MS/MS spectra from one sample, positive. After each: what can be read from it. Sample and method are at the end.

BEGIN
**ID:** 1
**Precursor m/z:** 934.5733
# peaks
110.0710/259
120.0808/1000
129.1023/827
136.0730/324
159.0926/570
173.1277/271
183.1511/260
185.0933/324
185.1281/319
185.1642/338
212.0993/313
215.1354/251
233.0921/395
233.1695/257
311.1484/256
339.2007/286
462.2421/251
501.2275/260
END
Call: No annotation. It comes off at 7.5 min.

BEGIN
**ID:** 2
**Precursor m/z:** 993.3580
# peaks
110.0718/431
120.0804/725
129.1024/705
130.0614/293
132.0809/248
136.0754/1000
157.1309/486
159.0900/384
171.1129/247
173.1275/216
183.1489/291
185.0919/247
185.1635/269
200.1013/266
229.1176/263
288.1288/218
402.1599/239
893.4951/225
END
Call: Low-mass fragments fit 132.0809 C9H10N+. It comes off at 7.6 min.

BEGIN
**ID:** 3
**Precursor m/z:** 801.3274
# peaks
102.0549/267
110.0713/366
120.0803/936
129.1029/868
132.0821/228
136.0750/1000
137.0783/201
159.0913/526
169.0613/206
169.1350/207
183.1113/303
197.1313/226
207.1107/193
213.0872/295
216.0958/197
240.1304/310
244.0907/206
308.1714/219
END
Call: Low-mass fragments fit 102.0549 C4H8NO2+. It comes off at 7.6 min.

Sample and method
Source: Homo sapiens
Mass spectrometer: maXis
Study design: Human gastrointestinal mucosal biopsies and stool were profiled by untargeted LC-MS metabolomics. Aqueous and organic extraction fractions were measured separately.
Method: aqueous extract, maXis
Material: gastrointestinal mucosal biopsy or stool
Dataset: Human dataset
Tags: Human, Gastrointestinal tract
Accession: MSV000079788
